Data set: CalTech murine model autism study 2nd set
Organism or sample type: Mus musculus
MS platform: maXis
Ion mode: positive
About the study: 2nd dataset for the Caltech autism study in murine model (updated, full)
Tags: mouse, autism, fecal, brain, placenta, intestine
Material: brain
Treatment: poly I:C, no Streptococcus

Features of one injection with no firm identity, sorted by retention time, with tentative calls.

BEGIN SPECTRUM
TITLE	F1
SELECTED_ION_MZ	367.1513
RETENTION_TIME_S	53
peak_mz=118.065, y=13, ion=C8H8N+
peak_mz=144.083, y=14
peak_mz=156.080, y=22, ion=C11H10N+
peak_mz=168.081, y=23, ion=C12H10N+
peak_mz=170.058, y=17, ion=C8H10O4+•
peak_mz=180.082, y=8, ion=C13H10N+
peak_mz=182.070, y=9, ion=C8H10N2O3+•
peak_mz=184.078, y=14
peak_mz=202.097, y=9
peak_mz=212.072, y=10
peak_mz=229.093, y=17
peak_mz=230.080, y=47, ion=C10H14O6+•
peak_mz=231.091, y=8, ion=C16H11N2+
peak_mz=247.108, y=19, ion=C13H15N2O3+
peak_mz=268.096, y=10, ion=C13H16O6+•
peak_mz=331.127, y=14
peak_mz=350.138, y=11
peak_mz=367.150, y=100, ion=C17H23N2O7+ (precursor)
END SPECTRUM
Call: Likely formula C17H22N2O7 ([M+H]+, ion C17H23N2O7+). A better scan would help confirm this. Confidence 0.77.
Ranked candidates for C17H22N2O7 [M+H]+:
Tryptophan 2-C-mannoside, NC(Cc1c(C2OC(CO)C(O)C(O)C2O)[nH]c2ccccc12)C(=O)O 0.28
something else 0.72

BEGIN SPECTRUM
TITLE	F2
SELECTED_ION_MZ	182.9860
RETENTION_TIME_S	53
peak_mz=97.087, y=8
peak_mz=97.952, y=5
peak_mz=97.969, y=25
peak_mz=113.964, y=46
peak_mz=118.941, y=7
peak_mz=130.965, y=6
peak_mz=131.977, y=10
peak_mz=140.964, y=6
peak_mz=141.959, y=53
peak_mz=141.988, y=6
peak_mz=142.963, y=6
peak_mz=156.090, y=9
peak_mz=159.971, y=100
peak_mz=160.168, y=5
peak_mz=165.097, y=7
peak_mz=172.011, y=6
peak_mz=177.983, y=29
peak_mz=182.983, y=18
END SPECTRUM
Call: Likely inorganic or metal-containing ion. Confidence 0.80.

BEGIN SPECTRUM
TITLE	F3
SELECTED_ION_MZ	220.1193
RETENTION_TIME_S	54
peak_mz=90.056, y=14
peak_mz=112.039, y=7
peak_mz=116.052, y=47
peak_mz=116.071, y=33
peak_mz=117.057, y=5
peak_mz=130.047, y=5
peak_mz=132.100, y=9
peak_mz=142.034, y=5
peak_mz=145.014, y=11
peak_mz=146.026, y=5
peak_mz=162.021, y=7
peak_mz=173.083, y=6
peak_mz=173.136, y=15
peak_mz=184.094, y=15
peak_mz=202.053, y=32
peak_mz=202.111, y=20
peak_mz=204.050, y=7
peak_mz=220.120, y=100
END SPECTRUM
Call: The ion is C9H18NO5+. A better scan would help confirm this.

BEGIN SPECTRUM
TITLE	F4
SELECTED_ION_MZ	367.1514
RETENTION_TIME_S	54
peak_mz=132.085, y=17
peak_mz=144.082, y=18, ion=C10H10N+
peak_mz=156.081, y=18, ion=C11H10N+
peak_mz=166.086, y=18, ion=C9H12NO2+
peak_mz=184.083, y=16, ion=C5H14NO6+
peak_mz=188.071, y=18, ion=C11H10NO2+
peak_mz=202.093, y=22
peak_mz=229.100, y=23, ion=C13H13N2O2+
peak_mz=230.084, y=55, ion=C13H12NO3+
peak_mz=241.002, y=13
peak_mz=247.108, y=31, ion=C13H15N2O3+
peak_mz=252.076, y=16, ion=C11H12N2O5+•
peak_mz=254.082, y=14, ion=C15H12NO3+
peak_mz=332.118, y=14
peak_mz=349.139, y=19, ion=C17H21N2O6+
peak_mz=350.125, y=24, ion=C17H20NO7+
peak_mz=365.129, y=18
peak_mz=367.152, y=100, ion=C17H23N2O7+ (precursor)
END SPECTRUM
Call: Ion formula probably C17H23N2O7+. Confidence 0.58.
Ranked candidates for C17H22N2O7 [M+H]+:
Tryptophan 2-C-mannoside, NC(Cc1c(C2OC(CO)C(O)C(O)C2O)[nH]c2ccccc12)C(=O)O 0.10
1-beta-D-Glucopyranosyl-L-tryptophan, NC(Cc1cn(C2OC(CO)C(O)C(O)C2O)c2ccccc12)C(=O)O 0.05
something else 0.85

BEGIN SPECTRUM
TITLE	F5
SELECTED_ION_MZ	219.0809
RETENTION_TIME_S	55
peak_mz=87.047, y=3
peak_mz=87.082, y=3
peak_mz=90.055, y=11, ion=C3H8NO2+
peak_mz=95.013, y=3, ion=C5H3O2+
peak_mz=116.016, y=4
peak_mz=116.053, y=26, ion=C5H10NS+
peak_mz=132.105, y=7
peak_mz=140.070, y=3
peak_mz=142.036, y=6
peak_mz=142.088, y=4, ion=C7H12NO2+
peak_mz=145.012, y=5
peak_mz=162.023, y=4, ion=C5H8NO3S+
peak_mz=173.137, y=5
peak_mz=183.038, y=3
peak_mz=184.101, y=4
peak_mz=202.055, y=30, ion=C8H12NO3S+
peak_mz=202.108, y=8
peak_mz=219.080, y=100, ion=C8H15N2O3S+ (precursor)
END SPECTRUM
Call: Likely formula C8H14N2O3S ([M+H]+, ion C8H15N2O3S+). Class: Carboxylic acids and derivatives. A better scan would help confirm this. Confidence 0.87.

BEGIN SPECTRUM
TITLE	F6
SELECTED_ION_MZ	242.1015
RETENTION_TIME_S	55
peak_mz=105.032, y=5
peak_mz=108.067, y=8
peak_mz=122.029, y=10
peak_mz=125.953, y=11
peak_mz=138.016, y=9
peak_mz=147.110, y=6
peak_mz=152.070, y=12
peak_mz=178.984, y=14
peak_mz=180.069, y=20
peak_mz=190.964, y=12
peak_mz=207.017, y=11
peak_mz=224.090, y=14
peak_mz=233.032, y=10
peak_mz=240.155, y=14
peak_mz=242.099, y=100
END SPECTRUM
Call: Ion formula probably C9H17NNaO5+. This ion alone may not settle the call.

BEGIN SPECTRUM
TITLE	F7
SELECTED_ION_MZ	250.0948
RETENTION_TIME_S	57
peak_mz=131.976, y=5
peak_mz=136.063, y=85, ion=C5H6N5+
peak_mz=137.067, y=13
peak_mz=139.999, y=4
peak_mz=192.037, y=4
peak_mz=193.013, y=4
peak_mz=203.048, y=4
peak_mz=205.032, y=4
peak_mz=239.027, y=4
peak_mz=250.095, y=100, ion=C10H12N5O3+ (precursor)
END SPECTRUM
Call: Ion formula probably C10H12N5O3+. A better scan would help confirm this. Confidence 0.73.

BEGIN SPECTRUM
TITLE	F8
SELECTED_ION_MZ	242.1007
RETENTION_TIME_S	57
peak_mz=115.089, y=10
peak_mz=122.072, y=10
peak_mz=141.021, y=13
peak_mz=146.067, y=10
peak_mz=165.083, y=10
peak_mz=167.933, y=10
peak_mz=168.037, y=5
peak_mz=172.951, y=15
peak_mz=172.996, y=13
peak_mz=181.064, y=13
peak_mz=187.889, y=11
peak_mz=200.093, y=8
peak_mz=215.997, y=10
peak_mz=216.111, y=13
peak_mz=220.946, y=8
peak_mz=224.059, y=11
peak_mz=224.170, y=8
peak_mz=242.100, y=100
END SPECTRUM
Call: Ion formula probably C9H17NNaO5+. This ion alone may not settle the call.

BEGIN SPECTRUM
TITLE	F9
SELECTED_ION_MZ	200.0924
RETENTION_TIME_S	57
peak_mz=84.960, y=5
peak_mz=110.981, y=7
peak_mz=112.074, y=6
peak_mz=113.965, y=5
peak_mz=118.989, y=10
peak_mz=122.061, y=8, ion=C7H8NO+
peak_mz=124.079, y=6
peak_mz=129.103, y=6
peak_mz=136.070, y=9
peak_mz=154.100, y=7
peak_mz=158.962, y=6
peak_mz=164.072, y=12, ion=C9H10NO2+
peak_mz=177.982, y=6
peak_mz=181.915, y=5
peak_mz=182.082, y=100, ion=C9H12NO3+
peak_mz=183.080, y=5
peak_mz=184.100, y=8
peak_mz=200.091, y=17, ion=C9H14NO4+ (precursor)
END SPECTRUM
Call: Likely formula C9H13NO4 ([M+H]+, ion C9H14NO4+). Confidence 0.85.

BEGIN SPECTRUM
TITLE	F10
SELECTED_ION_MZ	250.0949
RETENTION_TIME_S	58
peak_mz=117.094, y=5
peak_mz=129.040, y=4
peak_mz=136.062, y=68, ion=C5H6N5+
peak_mz=137.064, y=4
peak_mz=156.072, y=3
peak_mz=173.109, y=3
peak_mz=177.996, y=3
peak_mz=203.003, y=3
peak_mz=213.046, y=3
peak_mz=232.089, y=3
peak_mz=250.094, y=100, ion=C10H12N5O3+ (precursor)
END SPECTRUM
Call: Ion formula probably C10H12N5O3+. A better scan would help confirm this. Confidence 0.72.

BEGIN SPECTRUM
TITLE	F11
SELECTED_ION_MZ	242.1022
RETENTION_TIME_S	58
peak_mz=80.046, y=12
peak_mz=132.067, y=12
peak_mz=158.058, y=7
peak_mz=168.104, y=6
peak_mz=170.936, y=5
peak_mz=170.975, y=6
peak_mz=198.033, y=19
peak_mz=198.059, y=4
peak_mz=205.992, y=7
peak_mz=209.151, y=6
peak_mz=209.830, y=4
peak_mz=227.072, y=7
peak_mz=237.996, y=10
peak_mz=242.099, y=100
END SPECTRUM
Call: Ion formula probably C9H17NNaO5+. This ion alone may not settle the call.

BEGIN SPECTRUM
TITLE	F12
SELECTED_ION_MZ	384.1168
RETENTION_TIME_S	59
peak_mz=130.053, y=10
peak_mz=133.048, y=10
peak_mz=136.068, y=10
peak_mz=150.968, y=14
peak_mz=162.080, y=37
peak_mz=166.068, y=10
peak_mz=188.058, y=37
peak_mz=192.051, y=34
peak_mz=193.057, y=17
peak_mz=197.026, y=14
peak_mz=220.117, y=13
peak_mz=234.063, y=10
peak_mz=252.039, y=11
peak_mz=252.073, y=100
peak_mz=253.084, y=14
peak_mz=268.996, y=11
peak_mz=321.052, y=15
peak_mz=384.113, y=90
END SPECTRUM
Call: Mass differences fit C5H8O4 to 252.073. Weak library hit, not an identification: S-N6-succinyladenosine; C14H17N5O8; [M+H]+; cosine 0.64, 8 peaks.

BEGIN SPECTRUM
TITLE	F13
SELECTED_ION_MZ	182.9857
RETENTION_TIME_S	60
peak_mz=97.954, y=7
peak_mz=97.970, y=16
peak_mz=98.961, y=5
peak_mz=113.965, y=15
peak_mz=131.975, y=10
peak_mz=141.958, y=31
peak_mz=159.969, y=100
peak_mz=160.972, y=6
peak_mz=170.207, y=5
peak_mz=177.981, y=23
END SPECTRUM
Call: Likely inorganic or metal-containing ion. Confidence 0.80.

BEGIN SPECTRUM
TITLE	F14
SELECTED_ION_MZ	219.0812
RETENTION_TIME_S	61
peak_mz=86.097, y=2, ion=C5H12N+
peak_mz=90.054, y=6
peak_mz=99.025, y=5
peak_mz=102.052, y=2
peak_mz=112.041, y=2
peak_mz=116.017, y=3, ion=C4H6NOS+
peak_mz=116.054, y=27, ion=C5H10NS+
peak_mz=117.055, y=3
peak_mz=130.050, y=3, ion=C5H8NO3+
peak_mz=132.102, y=5, ion=C6H14NO2+
peak_mz=147.031, y=4
peak_mz=148.063, y=4, ion=C8H8N2O+•
peak_mz=162.028, y=2
peak_mz=184.097, y=4
peak_mz=202.057, y=12
peak_mz=202.111, y=2
peak_mz=203.034, y=2
peak_mz=219.081, y=100, ion=C8H15N2O3S+ (precursor)
END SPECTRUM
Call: Likely formula C8H14N2O3S ([M+H]+, ion C8H15N2O3S+). Class: Carboxylic acids and derivatives. A better scan would help confirm this. Confidence 0.83.

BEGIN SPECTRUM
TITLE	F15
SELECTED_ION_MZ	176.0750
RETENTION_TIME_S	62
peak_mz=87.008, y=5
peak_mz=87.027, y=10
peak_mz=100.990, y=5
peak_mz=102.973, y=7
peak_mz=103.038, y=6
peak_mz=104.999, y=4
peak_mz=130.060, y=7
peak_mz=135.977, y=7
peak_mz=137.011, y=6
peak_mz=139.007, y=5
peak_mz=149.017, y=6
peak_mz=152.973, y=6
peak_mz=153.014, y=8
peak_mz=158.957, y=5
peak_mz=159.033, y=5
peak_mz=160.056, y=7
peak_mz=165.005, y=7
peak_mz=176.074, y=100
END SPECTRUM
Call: Ion formula probably C7H14NO2S+. A better scan would help confirm this.

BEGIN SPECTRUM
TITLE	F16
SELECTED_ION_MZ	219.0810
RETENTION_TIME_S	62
peak_mz=86.096, y=2, ion=C5H12N+
peak_mz=90.055, y=5, ion=C3H8NO2+
peak_mz=99.027, y=4, ion=C5H7S+
peak_mz=112.039, y=4, ion=C5H6NO2+
peak_mz=116.017, y=4, ion=C4H6NOS+
peak_mz=116.054, y=24, ion=C5H10NS+
peak_mz=116.071, y=11, ion=C5H10NO2+
peak_mz=117.058, y=3
peak_mz=124.075, y=2
peak_mz=130.050, y=7, ion=C5H8NO3+
peak_mz=132.103, y=5, ion=C6H14NO2+
peak_mz=145.059, y=2
peak_mz=148.063, y=5, ion=C8H8N2O+•
peak_mz=184.099, y=5
peak_mz=196.084, y=2
peak_mz=202.053, y=15, ion=C8H12NO3S+
peak_mz=202.111, y=3
peak_mz=219.081, y=100, ion=C8H15N2O3S+ (precursor)
END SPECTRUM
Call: Likely formula C8H14N2O3S ([M+H]+, ion C8H15N2O3S+). Class: Carboxylic acids and derivatives. A better scan would help confirm this. Confidence 0.92.
Ranked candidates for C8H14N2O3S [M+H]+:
CC1(C)NC(C(=O)NCC(=O)O)CS1 (in silico) 0.10
C=CCSCC(N)C(=O)NCC(=O)O (in silico) 0.04
something else 0.86

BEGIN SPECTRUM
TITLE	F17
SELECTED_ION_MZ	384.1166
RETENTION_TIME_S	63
peak_mz=126.020, y=6, ion=C5H4NO3+
peak_mz=136.062, y=7, ion=C5H6N5+ protonated adenine
peak_mz=162.079, y=23, ion=C7H8N5+
peak_mz=177.033, y=5
peak_mz=188.060, y=27, ion=C10H8N2O2+•
peak_mz=192.063, y=5, ion=C5H10N3O5+
peak_mz=206.063, y=8
peak_mz=225.026, y=5, ion=C7H5N4O5+
peak_mz=251.055, y=5
peak_mz=252.074, y=100, ion=C9H10N5O4+
peak_mz=253.081, y=13
peak_mz=263.962, y=10
peak_mz=276.083, y=6, ion=C9H14N3O7+
peak_mz=278.060, y=6
peak_mz=294.115, y=5
peak_mz=336.070, y=7
peak_mz=370.027, y=6
peak_mz=384.117, y=86, ion=C14H18N5O8+ (precursor)
END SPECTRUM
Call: Likely S-N6-succinyladenosine, O=C(O)CC(Nc1ncnc2c1ncn2C1OC(CO)C(O)C1O)C(=O)O (C14H17N5O8, [M+H]+). Confidence 0.84.
Ranked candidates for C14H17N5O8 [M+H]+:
S-N6-succinyladenosine, O=C(O)CC(Nc1ncnc2c1ncn2C1OC(CO)C(O)C1O)C(=O)O 0.84
something else 0.16

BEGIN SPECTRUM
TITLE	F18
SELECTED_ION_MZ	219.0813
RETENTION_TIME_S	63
peak_mz=84.042, y=3
peak_mz=90.055, y=5, ion=C3H8NO2+
peak_mz=99.029, y=2
peak_mz=112.039, y=4, ion=C5H6NO2+
peak_mz=116.017, y=3, ion=C4H6NOS+
peak_mz=116.034, y=3, ion=C4H6NO3+
peak_mz=116.053, y=26, ion=C5H10NS+
peak_mz=116.070, y=10
peak_mz=117.055, y=1
peak_mz=130.050, y=4, ion=C5H8NO3+
peak_mz=148.062, y=6
peak_mz=162.046, y=2
peak_mz=184.099, y=4
peak_mz=202.055, y=19, ion=C8H12NO3S+
peak_mz=202.104, y=3
peak_mz=203.040, y=2
peak_mz=204.055, y=2
peak_mz=219.081, y=100, ion=C8H15N2O3S+ (precursor)
END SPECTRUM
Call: Likely formula C8H14N2O3S ([M+H]+, ion C8H15N2O3S+). Class: Carboxylic acids and derivatives. A better scan would help confirm this. Confidence 0.93.
Ranked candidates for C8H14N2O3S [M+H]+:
CC1(C)NC(C(=O)NCC(=O)O)CS1 (in silico) 0.10
C=CCSCC(N)C(=O)NCC(=O)O (in silico) 0.04
something else 0.86

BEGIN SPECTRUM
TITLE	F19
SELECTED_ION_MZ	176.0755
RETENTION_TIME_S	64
peak_mz=76.014, y=7
peak_mz=84.962, y=6
peak_mz=86.991, y=7, ion=C3H3OS+
peak_mz=87.023, y=10
peak_mz=91.041, y=7, ion=C6H5N+•
peak_mz=105.003, y=6
peak_mz=116.032, y=7
peak_mz=116.071, y=9, ion=C5H10NO2+
peak_mz=130.069, y=15, ion=C6H12NS+
peak_mz=136.943, y=7
peak_mz=136.972, y=8
peak_mz=143.114, y=9
peak_mz=149.033, y=10
peak_mz=151.941, y=8
peak_mz=158.040, y=18
peak_mz=159.048, y=62, ion=C7H11O2S+
peak_mz=165.035, y=13
peak_mz=176.074, y=100, ion=C7H14NO2S+ (precursor)
END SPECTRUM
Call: Likely formula C7H13NO2S ([M+H]+, ion C7H14NO2S+). A better scan would help confirm this. Confidence 0.84.

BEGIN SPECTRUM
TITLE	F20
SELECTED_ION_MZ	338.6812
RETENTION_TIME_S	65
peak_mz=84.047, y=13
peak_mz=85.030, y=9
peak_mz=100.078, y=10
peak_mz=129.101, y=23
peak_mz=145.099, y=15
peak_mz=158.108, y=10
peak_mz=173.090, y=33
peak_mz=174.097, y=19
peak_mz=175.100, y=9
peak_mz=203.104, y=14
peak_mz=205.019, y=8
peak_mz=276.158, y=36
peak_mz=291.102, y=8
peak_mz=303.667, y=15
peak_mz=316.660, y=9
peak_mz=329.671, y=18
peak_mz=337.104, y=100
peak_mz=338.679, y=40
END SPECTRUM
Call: Low-mass fragments fit 85.030 C4H5O2+.

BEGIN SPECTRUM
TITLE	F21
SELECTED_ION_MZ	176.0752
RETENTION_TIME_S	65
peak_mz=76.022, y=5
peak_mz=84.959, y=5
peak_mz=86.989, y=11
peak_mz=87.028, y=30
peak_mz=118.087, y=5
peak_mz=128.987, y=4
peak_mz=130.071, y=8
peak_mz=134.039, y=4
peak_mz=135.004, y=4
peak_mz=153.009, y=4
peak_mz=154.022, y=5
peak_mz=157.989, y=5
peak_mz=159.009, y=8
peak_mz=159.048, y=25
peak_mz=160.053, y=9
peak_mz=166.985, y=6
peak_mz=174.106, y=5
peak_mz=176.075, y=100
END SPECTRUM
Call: Likely formula C7H13NO2S ([M+H]+, ion C7H14NO2S+).

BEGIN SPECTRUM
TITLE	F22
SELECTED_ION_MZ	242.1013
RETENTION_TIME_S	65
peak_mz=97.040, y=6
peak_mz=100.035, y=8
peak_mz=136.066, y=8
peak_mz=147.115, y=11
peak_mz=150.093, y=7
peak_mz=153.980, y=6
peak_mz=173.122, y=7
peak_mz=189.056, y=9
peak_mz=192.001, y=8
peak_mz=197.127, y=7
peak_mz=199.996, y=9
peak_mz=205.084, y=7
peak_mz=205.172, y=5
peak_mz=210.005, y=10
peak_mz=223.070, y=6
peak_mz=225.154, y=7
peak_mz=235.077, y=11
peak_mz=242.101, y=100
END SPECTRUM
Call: The ion is C9H17NNaO5+. This ion alone may not settle the call.

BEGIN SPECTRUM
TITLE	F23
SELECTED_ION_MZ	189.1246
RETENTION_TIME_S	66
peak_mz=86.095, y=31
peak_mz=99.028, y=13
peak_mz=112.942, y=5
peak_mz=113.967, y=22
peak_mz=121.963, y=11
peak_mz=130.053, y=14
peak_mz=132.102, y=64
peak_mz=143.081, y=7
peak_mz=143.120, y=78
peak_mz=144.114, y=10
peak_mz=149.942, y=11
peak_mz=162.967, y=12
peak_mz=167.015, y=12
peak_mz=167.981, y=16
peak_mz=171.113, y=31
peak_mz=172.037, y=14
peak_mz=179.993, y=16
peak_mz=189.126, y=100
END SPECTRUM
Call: Mass differences fit CH2O2 to 143.120. Low-mass fragments fit 143.120 C7H15N2O+.

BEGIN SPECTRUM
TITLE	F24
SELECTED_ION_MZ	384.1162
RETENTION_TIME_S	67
peak_mz=88.025, y=6
peak_mz=115.088, y=5
peak_mz=119.044, y=7
peak_mz=136.064, y=19
peak_mz=148.063, y=8
peak_mz=162.077, y=15, ion=C6H12NO4+
peak_mz=188.057, y=31
peak_mz=192.055, y=10
peak_mz=195.030, y=4
peak_mz=206.064, y=5
peak_mz=229.028, y=5
peak_mz=234.067, y=13
peak_mz=252.074, y=100, ion=C9H10N5O4+
peak_mz=253.075, y=32
peak_mz=313.685, y=6
peak_mz=349.688, y=5
peak_mz=382.053, y=4
peak_mz=384.115, y=91, ion=C14H18N5O8+ (precursor)
END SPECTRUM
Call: Likely S-N6-succinyladenosine, O=C(O)CC(Nc1ncnc2c1ncn2C1OC(CO)C(O)C1O)C(=O)O (C14H17N5O8, [M+H]+). Confidence 0.76.
Ranked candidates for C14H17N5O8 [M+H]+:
S-N6-succinyladenosine, O=C(O)CC(Nc1ncnc2c1ncn2C1OC(CO)C(O)C1O)C(=O)O 0.76
something else 0.24

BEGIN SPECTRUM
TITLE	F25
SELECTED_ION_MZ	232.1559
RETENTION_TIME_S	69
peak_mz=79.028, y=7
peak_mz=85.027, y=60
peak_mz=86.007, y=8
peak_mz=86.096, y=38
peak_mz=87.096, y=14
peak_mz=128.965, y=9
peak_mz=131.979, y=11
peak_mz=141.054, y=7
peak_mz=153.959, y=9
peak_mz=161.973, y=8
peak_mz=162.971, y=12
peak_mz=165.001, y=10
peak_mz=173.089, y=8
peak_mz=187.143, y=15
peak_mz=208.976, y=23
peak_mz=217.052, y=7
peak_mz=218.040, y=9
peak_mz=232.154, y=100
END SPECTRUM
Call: Ion formula probably C11H22NO4+.
